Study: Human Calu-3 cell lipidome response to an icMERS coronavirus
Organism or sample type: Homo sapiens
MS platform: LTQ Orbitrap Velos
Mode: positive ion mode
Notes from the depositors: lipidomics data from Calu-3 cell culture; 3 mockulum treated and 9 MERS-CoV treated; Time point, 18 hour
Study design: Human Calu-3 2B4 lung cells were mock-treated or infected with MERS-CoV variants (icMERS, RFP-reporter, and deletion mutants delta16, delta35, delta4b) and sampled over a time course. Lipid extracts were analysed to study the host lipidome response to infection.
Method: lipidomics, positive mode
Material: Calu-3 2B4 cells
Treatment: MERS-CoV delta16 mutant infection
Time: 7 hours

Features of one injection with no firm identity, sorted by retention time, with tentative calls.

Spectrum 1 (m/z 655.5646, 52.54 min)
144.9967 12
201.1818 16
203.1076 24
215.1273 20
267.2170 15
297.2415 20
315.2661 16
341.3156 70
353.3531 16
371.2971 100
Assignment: Composition C43H75O4+; not identified further. A better scan would help confirm this.

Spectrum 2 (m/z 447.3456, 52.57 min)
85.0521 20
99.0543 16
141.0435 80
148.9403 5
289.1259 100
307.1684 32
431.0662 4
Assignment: Ion formula probably C28H47O4+. A better scan would help confirm this. Some main peaks are unassigned, so the spectrum may be mixed.

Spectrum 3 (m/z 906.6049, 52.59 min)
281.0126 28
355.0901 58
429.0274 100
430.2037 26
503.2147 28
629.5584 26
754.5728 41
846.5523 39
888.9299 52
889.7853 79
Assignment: Ion formula probably C47H89NO13P+.

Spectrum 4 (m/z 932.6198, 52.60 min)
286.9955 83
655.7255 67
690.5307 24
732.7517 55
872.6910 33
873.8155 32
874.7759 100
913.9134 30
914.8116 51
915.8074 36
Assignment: Ion formula probably C49H91NO13P+. Some main peaks are unassigned, so the spectrum may be mixed.

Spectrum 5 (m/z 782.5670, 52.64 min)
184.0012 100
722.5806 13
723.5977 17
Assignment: Probably PC 36:4, C44H80NO8P, as [M+H]+.
Peak formulas, by exact mass: 184.0012 C3H7NO6P+

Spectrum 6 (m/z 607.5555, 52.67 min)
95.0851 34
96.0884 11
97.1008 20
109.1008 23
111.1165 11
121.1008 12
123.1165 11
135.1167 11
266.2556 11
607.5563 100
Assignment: Ion formula probably C39H73O4+.

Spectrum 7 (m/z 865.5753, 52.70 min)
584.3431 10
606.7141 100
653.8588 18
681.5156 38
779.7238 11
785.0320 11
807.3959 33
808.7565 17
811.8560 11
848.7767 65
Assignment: Ion formula probably C45H86O13P+. This ion alone may not settle the call. Some main peaks are unassigned, so the spectrum may be mixed.

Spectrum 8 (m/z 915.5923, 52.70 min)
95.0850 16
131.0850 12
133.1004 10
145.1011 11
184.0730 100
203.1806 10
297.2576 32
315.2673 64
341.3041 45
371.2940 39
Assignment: Fragments with one fitting formula: 145.1011 C11H13+, 133.1004 C10H13+, 131.0850 C10H11+, 95.0850 C7H11+. Formula: undetermined. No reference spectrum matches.

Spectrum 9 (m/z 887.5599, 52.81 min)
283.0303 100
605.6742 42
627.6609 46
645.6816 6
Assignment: Ion formula probably C45H85NaO13P+. A better scan would help confirm this.

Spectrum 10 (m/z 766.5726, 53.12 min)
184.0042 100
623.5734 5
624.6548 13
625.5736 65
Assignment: Ion formula probably C44H81NO7P+.

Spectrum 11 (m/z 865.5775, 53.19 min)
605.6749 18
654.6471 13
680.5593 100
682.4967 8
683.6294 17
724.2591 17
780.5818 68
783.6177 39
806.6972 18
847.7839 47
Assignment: Ion formula probably C45H86O13P+. This ion alone may not settle the call.

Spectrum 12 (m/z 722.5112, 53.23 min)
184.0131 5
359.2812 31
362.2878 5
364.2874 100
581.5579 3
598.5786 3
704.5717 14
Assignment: Composition C41H73NO7P+; not identified further. A better scan would help confirm this.
Peak formulas, by exact mass: 359.2812 C23H37NO2+•

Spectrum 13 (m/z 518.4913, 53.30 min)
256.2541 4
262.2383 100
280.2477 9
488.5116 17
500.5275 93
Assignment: Composition C34H64NO2+; not identified further. A better scan would help confirm this. Some main peaks are unassigned, so the spectrum may be mixed.

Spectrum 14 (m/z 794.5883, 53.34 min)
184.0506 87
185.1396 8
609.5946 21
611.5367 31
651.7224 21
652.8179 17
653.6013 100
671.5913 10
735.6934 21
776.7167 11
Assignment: Ion formula probably C42H85NO10P+. A better scan would help confirm this.

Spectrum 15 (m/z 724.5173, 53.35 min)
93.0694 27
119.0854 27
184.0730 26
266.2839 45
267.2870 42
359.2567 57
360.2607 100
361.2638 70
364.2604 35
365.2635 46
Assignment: Ion formula probably C41H73NO7P+. What was isolated is the M+2 isotope of that ion.

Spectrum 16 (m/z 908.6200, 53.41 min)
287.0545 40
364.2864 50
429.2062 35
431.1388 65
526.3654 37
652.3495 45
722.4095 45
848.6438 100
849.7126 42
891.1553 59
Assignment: Ion formula probably C47H91NO13P+. A better scan would help confirm this.

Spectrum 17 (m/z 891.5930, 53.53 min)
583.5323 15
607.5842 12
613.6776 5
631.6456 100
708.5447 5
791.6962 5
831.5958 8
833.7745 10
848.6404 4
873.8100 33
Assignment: Ion formula probably C47H88O13P+. This ion alone may not settle the call. Some main peaks are unassigned, so the spectrum may be mixed.

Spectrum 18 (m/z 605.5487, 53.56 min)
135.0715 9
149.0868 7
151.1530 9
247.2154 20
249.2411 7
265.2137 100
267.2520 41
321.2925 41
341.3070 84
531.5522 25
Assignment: Ion formula probably C39H73O4+.

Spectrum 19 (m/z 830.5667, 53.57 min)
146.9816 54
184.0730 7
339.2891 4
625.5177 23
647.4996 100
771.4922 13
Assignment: Ion C46H82NNaO8P+, likely [M+Na]+ of C46H82NO8P; structure open. Class: Glycerophospholipids.
Peak formulas, by exact mass: 146.9816 C2H5NaO4P+; 771.4922 C43H73NaO8P+ (C3H9N lost)

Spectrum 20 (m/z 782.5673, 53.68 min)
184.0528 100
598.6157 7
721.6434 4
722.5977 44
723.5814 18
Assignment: Probably PC 36:4, C44H80NO8P, as [M+H]+. A better scan would help confirm this.

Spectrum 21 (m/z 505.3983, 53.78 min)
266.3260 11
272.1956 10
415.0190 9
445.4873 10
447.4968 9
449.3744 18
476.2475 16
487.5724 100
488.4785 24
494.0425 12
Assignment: Ion formula probably C30H53N2O4+. A better scan would help confirm this.

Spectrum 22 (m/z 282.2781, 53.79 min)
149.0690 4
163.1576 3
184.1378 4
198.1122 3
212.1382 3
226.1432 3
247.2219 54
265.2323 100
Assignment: Ion formula probably C18H36NO+. A better scan would help confirm this. Some main peaks are unassigned, so the spectrum may be mixed.

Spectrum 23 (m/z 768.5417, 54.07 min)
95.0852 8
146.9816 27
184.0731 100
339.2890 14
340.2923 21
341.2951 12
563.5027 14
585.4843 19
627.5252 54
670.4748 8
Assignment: Precursor loses C2H8NO4P to 627.5252. Fragments with one fitting formula: 95.0852 C7H11+. Formula: undetermined. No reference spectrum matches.

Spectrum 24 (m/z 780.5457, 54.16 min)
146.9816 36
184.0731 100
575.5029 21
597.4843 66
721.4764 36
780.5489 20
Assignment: Ion formula probably C42H80NNaO8P+.
Peak formulas, by exact mass: 146.9816 C2H5NaO4P+; 575.5029 C37H67O4+; 721.4764 C39H71NaO8P+ (C3H9N lost); 780.5489 C42H80NNaO8P+ (precursor)

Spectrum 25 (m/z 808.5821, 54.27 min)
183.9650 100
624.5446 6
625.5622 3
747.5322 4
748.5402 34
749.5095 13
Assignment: Ion formula probably C46H83NO8P+. A better scan would help confirm this.

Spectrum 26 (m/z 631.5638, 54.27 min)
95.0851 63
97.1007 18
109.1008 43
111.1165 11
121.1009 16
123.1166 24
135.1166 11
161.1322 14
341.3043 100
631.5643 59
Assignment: Ion C41H75O4+, likely [M+H-H2O]+ of C41H76O5; structure open.
Peak formulas, by exact mass: 95.0851 C7H11+; 97.1007 C7H13+; 109.1008 C8H13+; 111.1165 C8H15+; 121.1009 C9H13+; 123.1166 C9H15+; 135.1166 C10H15+; 161.1322 C12H17+; 341.3043 C21H41O3+; 631.5643 C41H75O4+ (precursor)

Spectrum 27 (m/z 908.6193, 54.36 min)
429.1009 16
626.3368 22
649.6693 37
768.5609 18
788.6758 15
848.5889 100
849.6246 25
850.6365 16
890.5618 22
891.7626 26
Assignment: Ion formula probably C47H91NO13P+. A better scan would help confirm this.

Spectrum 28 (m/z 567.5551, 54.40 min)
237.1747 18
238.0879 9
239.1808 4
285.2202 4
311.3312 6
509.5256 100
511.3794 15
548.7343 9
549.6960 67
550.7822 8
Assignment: Reads as inorganic or metal-containing ion. A better scan would help confirm this.

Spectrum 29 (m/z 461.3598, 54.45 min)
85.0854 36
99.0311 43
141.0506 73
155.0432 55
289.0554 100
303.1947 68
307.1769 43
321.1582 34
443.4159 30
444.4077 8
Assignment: Composition C29H49O4+; not identified further. A better scan would help confirm this. Some main peaks are unassigned, so the spectrum may be mixed.

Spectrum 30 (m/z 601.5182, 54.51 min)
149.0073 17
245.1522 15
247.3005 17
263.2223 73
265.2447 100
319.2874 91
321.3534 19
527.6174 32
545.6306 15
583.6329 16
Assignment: Ion formula probably C39H69O4+. A better scan would help confirm this.

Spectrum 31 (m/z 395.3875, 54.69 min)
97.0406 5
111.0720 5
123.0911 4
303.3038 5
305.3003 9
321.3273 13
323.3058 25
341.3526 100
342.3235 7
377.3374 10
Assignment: Ion formula probably C26H51O2+. A better scan would help confirm this.

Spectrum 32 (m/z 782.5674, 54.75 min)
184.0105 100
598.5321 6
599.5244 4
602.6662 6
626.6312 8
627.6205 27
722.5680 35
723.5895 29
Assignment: Ion formula probably C44H81NO8P+.

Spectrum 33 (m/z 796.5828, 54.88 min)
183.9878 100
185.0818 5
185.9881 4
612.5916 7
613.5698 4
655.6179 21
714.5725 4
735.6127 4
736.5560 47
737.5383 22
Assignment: Ion formula probably C45H83NO8P+. A better scan would help confirm this.

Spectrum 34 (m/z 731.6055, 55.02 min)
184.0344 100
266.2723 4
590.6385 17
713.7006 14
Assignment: Ion formula probably C41H84N2O6P+. A better scan would help confirm this. Some main peaks are unassigned, so the spectrum may be mixed.
